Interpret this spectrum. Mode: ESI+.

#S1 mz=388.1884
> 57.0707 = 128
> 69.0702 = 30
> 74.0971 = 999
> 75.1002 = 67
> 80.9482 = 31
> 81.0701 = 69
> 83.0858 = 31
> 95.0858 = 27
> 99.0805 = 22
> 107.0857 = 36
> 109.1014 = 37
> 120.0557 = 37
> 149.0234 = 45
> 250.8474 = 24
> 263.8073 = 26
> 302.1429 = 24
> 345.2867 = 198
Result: Low-mass fragments fit 81.0701 C6H9+, 74.0971 C4H12N+. RT 472 s.

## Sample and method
Source given for the study: environmental samples
MS platform: Q Exactive HF
Preparation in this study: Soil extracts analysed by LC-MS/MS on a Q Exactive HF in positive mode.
Setting: forest
Method: positive mode LC-MS/MS, Q Exactive HF
Material: forest soil
Data set: Tuebingen Forest Soil Meta-Metabolome
Keywords: Soil, Meta-Metabolome
Repository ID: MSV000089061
